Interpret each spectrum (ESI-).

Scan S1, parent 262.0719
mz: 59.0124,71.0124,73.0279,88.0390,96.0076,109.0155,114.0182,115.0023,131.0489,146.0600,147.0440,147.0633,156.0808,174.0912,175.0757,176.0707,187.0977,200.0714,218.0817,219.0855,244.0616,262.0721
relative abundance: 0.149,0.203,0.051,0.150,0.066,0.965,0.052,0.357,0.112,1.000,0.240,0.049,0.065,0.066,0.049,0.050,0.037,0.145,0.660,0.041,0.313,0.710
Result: Ion formula probably C13H12NO5-. This spectrum alone may not be enough to confirm it. Energy setting: 27.5.

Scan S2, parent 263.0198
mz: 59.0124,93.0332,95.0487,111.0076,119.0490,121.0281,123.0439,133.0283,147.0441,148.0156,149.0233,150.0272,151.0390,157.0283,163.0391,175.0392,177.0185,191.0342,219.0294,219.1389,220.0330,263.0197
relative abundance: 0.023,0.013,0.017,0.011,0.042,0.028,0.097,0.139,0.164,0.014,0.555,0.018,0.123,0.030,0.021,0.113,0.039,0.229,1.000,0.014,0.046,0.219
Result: C12H7O7-; most likely C12H8O7 as [M-H]-. No structure assigned. Energy setting: 27.5.

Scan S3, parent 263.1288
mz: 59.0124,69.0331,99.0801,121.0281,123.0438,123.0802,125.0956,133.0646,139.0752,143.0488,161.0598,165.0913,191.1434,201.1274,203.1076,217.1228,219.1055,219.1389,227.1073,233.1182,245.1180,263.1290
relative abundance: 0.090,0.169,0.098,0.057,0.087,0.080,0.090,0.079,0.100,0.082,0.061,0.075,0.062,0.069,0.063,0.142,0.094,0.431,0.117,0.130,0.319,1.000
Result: Ion formula C15H19O4-; adduct and structure open. Energy setting: 27.5.

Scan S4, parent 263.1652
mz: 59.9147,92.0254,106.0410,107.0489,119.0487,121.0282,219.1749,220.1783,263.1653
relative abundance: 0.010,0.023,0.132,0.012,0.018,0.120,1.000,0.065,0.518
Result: [M-H]- of C16H24O3, probably 2-hydroxy-6-nonylbenzoic acid, CCCCCCCCCc1cccc(O)c1C(=O)O. Likely class: Benzene and substituted derivatives. Estimated probability 0.77. Energy setting: 27.5.
Peak assignments: 263.1653 = C16H23O3- (precursor); 219.1749 = C15H23O- (CO2 lost)
Structure candidates for C16H24O3 [M-H]-, most likely first: 2-hydroxy-6-nonylbenzoic acid, CCCCCCCCCc1cccc(O)c1C(=O)O (77%); 2-hydroxy-3-nonylbenzoic acid, CCCCCCCCCc1cccc(C(=O)O)c1O (3%); other (20%)

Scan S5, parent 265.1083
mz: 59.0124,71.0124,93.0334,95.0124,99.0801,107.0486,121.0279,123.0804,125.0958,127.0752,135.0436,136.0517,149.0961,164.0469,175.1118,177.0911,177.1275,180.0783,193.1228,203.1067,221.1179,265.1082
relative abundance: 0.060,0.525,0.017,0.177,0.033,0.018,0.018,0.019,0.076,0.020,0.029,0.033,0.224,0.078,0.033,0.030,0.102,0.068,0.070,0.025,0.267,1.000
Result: C14H17O5-; most likely C14H18O5 as [M-H]-. No structure assigned. Energy setting: 27.5.

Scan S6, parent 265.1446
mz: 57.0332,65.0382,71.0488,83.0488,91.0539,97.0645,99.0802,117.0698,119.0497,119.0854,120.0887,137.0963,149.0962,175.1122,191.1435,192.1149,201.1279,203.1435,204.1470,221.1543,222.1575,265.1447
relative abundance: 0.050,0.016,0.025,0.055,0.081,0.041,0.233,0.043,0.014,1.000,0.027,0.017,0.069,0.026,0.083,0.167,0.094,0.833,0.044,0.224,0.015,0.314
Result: Ion formula C15H21O4-; adduct and structure open. Energy setting: 27.5.

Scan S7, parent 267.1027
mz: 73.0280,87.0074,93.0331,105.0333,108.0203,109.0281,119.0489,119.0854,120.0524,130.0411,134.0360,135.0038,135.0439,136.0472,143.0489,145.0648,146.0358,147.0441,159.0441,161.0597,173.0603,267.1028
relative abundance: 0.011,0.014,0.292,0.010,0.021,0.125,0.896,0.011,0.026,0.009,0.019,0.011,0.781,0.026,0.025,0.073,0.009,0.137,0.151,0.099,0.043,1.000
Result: C17H15O3-; most likely C17H16O3 as [M-H]-. No structure assigned. Energy setting: 27.5.

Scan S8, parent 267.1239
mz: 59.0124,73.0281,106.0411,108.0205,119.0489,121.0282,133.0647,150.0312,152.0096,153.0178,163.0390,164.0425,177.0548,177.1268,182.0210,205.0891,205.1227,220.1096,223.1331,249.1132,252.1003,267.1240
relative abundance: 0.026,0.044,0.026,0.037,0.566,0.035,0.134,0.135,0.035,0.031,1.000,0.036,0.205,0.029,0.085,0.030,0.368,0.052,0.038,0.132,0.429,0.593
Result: C14H19O5-; most likely C14H20O5 as [M-H]-. No structure assigned. Energy setting: 27.5.

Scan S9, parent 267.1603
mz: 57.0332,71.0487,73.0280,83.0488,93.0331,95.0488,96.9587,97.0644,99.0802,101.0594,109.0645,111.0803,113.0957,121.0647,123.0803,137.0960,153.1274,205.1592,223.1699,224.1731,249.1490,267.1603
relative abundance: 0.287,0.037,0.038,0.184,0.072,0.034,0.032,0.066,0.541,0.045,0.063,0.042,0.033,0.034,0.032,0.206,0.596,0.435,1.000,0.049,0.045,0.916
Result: Ion formula C15H23O4-; adduct and structure open. Energy setting: 27.5.

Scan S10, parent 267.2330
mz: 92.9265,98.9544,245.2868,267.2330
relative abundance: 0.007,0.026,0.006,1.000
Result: Ion formula C17H31O2-; adduct and structure open. Energy setting: 27.5.

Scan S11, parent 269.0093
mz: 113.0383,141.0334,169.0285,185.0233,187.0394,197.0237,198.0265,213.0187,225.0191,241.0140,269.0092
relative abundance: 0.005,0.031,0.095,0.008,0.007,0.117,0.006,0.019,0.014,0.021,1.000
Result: Losses from the precursor: CO to 241.0140, CO2 to 225.0191. Energy setting: 27.5.

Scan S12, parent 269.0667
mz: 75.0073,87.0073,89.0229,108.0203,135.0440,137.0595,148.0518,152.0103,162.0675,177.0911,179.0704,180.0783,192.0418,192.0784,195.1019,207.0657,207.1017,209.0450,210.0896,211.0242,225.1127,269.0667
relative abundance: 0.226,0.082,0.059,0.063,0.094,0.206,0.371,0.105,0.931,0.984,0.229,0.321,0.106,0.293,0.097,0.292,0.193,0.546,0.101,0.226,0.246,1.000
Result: Ion formula C12H13O7-; adduct and structure open. Energy setting: 27.5.

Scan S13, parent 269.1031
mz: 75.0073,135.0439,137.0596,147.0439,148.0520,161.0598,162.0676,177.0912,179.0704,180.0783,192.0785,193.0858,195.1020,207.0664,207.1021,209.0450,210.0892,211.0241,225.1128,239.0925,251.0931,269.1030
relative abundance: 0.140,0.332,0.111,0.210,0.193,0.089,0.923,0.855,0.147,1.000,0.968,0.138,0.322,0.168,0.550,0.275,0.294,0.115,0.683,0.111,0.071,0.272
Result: Losses from the precursor: CH2O to 239.0925, CO2 to 225.1128, C2H2O3 to 195.1020. Energy setting: 27.5.

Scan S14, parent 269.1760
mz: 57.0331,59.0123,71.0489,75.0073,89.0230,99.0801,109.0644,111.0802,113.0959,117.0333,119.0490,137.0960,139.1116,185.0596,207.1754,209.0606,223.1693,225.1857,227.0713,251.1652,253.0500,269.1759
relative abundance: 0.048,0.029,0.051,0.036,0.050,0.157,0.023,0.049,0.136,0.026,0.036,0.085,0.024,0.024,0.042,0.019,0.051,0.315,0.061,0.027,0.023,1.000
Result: Ion formula C15H25O4-; adduct and structure open. Energy setting: 27.5.

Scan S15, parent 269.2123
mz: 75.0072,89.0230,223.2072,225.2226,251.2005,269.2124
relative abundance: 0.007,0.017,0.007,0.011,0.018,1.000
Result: Ion formula C16H29O3-; adduct and structure open. Energy setting: 27.5.

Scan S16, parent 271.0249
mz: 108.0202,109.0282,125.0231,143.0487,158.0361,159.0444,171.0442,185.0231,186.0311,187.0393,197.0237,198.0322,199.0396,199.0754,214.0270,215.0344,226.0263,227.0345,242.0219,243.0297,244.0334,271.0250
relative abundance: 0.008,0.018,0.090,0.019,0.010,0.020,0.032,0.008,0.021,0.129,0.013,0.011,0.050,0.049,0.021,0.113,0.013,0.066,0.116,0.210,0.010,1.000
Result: Losses from the precursor: CO to 243.0297, CO2 to 227.0345. Energy setting: 27.5.

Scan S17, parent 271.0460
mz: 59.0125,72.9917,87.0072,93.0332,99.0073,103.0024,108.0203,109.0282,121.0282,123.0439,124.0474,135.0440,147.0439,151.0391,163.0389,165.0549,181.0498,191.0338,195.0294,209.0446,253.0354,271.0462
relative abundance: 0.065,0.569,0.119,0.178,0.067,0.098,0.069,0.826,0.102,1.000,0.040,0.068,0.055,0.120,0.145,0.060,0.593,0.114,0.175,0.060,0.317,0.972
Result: Losses from the precursor: H2O to 253.0354. Small ions: 108.0203 C4H2N3O-. Energy setting: 27.5.

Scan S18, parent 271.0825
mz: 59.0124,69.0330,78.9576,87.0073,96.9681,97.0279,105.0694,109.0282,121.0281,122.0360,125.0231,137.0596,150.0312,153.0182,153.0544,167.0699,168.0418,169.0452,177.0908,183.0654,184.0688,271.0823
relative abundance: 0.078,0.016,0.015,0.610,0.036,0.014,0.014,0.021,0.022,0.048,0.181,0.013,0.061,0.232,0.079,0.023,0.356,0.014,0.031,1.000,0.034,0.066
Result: Ion formula C12H15O7-; adduct and structure open. Energy setting: 27.5.

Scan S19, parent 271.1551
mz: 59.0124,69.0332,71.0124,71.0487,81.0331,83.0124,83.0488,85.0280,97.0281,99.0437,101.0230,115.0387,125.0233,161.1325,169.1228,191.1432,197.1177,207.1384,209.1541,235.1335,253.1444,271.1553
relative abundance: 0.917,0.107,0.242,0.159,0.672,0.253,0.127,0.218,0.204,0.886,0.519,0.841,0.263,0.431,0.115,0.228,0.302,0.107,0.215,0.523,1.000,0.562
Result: Ion formula C14H23O5-; adduct and structure open. Energy setting: 27.5.

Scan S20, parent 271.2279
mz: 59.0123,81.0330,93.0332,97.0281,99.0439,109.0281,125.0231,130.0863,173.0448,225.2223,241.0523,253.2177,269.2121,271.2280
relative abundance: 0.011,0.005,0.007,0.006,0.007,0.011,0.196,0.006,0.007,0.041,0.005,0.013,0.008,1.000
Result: Ion formula C16H31O3-; adduct and structure open. Energy setting: 27.5.

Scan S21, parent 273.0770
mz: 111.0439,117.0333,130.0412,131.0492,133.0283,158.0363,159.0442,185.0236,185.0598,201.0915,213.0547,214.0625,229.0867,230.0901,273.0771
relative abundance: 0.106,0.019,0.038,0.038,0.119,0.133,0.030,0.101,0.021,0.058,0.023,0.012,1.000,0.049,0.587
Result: Tentative formulas, best first: C15H13O5- 0.59. The first would be C15H14O5 as [M-H]-. Assuming C15H13O5-: assigned ions: 229.0867 C14H13O3-, 201.0915 C13H13O2-. Losses from the precursor: CO2 to 229.0867. Energy setting: 27.5.

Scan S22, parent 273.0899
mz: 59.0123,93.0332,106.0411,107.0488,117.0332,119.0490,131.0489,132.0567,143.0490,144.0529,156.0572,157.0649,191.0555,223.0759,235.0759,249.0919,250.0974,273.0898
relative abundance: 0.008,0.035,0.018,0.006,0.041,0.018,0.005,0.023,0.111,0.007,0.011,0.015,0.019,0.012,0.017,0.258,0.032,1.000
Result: Small ions: 132.0567 C7H6N3-, 106.0411 C5H4N3-. Energy setting: 27.5.

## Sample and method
Study organism: Ginkgo biloba
Acquired on: Q Exactive
Study: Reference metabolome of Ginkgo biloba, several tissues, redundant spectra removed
